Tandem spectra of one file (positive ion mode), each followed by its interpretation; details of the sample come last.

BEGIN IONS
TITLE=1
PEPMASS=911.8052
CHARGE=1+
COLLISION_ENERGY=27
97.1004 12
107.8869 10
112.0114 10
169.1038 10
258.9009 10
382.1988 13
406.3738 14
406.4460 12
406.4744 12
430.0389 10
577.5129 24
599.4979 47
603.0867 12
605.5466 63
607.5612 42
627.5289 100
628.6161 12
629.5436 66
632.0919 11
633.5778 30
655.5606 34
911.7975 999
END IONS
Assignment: Likely formula C57H108O6 ([M+Na]+, ion C57H108NaO6+). Confidence 0.72. Retention 16.2 min.
Peak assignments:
  911.7975 C57H108NaO6+ precursor
  655.5606 C41H76NaO4+
  629.5436 C39H74NaO4+
  627.5289 C39H72NaO4+
  599.4979 C37H68NaO4+
  577.5129 C35H70NaO4+
  97.1004 C7H13+

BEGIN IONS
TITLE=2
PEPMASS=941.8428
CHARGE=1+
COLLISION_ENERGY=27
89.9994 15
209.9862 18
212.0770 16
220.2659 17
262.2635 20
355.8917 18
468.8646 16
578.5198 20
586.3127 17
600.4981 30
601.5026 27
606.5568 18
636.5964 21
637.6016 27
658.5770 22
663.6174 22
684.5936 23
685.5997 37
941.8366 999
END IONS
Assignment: Ion formula C59H112NaO6+; adduct and structure open. The selected precursor is its M+2 isotope peak. Retention 16.2 min.

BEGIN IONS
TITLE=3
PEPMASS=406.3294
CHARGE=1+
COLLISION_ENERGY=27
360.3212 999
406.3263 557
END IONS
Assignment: Best ion formula, uncertain: C23H45NNaO3+. This scan alone may not settle the call. Confidence 0.84. Retention 16.2 min.
Ranked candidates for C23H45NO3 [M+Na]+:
  Serinolamide A, CCCCCCCCCCCCCC=CCCC(=O)N(C)C(CO)COC: 0.19
  11-(dodecanoylamino)undecanoic acid, CCCCCCCCCCCC(=O)NCCCCCCCCCCC(=O)O: 0.03
  other: 0.78
Peak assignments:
  406.3263 C23H45NNaO3+ precursor
  360.3212 C22H43NNaO+

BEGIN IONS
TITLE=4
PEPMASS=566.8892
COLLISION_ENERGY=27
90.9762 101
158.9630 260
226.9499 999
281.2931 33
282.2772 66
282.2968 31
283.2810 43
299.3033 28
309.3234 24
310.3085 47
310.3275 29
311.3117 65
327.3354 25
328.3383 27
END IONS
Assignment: Likely salt cluster ion: C8O8F12Na5+. Confidence 0.82. Retention 16.2 min.

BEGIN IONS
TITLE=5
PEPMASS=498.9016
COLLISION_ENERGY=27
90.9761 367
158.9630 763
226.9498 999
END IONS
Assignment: Likely salt cluster ion: C7H3O10F6Na6+. Confidence 0.96. Retention 16.2 min.

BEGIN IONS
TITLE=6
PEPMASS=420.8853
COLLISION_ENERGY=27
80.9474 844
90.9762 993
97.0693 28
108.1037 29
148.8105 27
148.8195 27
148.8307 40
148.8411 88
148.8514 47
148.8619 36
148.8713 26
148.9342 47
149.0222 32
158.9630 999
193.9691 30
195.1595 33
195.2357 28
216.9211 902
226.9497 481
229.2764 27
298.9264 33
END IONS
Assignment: Reads as inorganic or metal-containing ion. Confidence 0.80. Retention 16.2 min.

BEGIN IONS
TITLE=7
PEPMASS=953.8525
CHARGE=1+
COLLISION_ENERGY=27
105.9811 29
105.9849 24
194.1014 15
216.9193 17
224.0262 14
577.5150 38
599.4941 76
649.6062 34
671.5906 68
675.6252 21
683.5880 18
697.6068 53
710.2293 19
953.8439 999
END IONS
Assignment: Ion formula C60H114NaO6+; adduct and structure open. Confidence 0.97. Retention 16.3 min.
Peak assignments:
  953.8439 C60H114NaO6+ precursor
  697.6068 C44H82NaO4+
  683.5880 C43H80NaO4+

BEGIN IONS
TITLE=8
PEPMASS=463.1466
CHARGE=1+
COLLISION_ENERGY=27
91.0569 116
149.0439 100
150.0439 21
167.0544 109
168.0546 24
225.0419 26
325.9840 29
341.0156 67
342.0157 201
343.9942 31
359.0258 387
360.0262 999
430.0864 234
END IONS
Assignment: Reads as siloxane background ion. Confidence 0.95. Retention 16.3 min.

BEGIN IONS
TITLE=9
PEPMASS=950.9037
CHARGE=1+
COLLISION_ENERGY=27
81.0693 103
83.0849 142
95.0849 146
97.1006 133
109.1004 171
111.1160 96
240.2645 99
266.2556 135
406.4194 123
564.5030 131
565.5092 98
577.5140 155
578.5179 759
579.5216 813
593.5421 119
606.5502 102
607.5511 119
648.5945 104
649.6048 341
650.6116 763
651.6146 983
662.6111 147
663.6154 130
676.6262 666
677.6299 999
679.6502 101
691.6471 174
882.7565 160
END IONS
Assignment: Ion formula C60H118NO6+; adduct and structure open. The selected precursor is its M+2 isotope peak. Retention 16.3 min.

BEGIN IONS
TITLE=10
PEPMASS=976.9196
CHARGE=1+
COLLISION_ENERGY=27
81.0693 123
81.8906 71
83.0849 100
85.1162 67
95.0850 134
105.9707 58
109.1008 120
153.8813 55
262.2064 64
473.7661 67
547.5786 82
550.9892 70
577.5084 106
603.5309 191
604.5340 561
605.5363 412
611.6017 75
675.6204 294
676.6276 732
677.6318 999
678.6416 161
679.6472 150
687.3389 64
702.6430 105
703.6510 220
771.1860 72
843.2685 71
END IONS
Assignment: Ion formula C62H120NO6+; adduct and structure open. The selected precursor is its M+2 isotope peak. Retention 16.3 min.

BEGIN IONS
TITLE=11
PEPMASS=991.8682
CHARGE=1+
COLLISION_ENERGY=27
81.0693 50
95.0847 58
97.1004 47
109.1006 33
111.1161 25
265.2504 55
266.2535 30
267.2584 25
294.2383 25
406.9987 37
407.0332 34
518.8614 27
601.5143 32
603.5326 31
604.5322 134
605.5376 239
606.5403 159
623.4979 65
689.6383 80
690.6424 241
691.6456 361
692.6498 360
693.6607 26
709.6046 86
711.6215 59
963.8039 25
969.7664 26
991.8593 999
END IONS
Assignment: Best ion formula, uncertain: C63H116NaO6+. Retention 16.3 min.

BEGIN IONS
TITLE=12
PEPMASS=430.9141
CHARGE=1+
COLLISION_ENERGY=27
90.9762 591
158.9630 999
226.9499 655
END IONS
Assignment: Likely salt cluster ion: C6H6O12Na7+. Confidence 0.84. Retention 16.3 min.

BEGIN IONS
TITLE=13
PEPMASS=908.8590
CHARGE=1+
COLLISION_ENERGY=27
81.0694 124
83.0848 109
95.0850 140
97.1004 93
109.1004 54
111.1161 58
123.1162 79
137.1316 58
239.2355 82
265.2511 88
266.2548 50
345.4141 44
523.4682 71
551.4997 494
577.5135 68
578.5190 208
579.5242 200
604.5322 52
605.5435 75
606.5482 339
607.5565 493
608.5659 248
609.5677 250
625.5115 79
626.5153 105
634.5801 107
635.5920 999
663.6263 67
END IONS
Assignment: Best ion formula, uncertain: C57H114NO6+. This scan alone may not settle the call. Confidence 0.89. Retention 16.3 min.
Peak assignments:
  663.6263 C43H83O4+
  635.5920 C41H79O4+
  551.4997 C35H67O4+
  523.4682 C33H63O4+
  265.2511 C18H33O+
  239.2355 C16H31O+
  137.1316 C10H17+
  123.1162 C9H15+
  111.1161 C8H15+
  109.1004 C8H13+
  97.1004 C7H13+
  95.0850 C7H11+
  83.0848 C6H11+
  81.0694 C6H9+

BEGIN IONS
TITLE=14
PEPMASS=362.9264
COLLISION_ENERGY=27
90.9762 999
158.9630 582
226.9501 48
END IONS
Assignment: Likely salt cluster ion: C5H5O10Na6+. Confidence 0.94. Retention 16.3 min.

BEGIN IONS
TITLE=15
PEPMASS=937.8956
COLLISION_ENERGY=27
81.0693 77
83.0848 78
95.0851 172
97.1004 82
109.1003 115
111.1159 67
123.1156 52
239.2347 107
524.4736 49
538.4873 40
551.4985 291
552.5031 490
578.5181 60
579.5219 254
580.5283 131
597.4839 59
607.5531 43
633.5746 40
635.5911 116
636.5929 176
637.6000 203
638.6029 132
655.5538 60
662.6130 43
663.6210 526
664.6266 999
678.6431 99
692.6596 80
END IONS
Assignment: Best ion formula, uncertain: C58H117N2O6+. Another ion of the same compound would help confirm this. Retention 16.3 min.

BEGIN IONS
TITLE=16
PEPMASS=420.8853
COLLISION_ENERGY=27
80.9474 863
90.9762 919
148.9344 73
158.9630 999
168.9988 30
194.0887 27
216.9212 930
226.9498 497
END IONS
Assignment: Reads as inorganic or metal-containing ion. Confidence 0.80. Retention 16.3 min.

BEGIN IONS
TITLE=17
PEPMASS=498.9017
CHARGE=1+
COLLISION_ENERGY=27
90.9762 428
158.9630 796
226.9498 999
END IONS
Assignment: Likely salt cluster ion: C7H3O10F6Na6+. Confidence 0.96. Retention 16.4 min.

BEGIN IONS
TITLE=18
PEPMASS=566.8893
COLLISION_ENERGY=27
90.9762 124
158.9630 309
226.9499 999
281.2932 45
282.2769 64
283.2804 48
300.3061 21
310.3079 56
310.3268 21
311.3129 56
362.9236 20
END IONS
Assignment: Likely salt cluster ion: C8O8F12Na5+. Confidence 0.82. Retention 16.4 min.

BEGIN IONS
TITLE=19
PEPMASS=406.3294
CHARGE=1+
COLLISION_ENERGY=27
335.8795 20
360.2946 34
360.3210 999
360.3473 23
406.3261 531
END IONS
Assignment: Best ion formula, uncertain: C23H45NNaO3+. This scan alone may not settle the call. Confidence 0.84. Retention 16.4 min.
Ranked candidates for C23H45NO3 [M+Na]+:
  Serinolamide A, CCCCCCCCCCCCCC=CCCC(=O)N(C)C(CO)COC: 0.19
  11-(dodecanoylamino)undecanoic acid, CCCCCCCCCCCC(=O)NCCCCCCCCCCC(=O)O: 0.03
  other: 0.78
Peak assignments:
  406.3261 C23H45NNaO3+ precursor
  360.3210 C22H43NNaO+

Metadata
Sample origin: Helicoverpa armigera
MS platform: Thermo Fusion Tribrid Orbitrap
Medium: artificial diet
Material: whole larvae
Treatment: artificial diet (control)
Method: positive mode
Time: late response (48 h)
This injection: sample source: Late
Project: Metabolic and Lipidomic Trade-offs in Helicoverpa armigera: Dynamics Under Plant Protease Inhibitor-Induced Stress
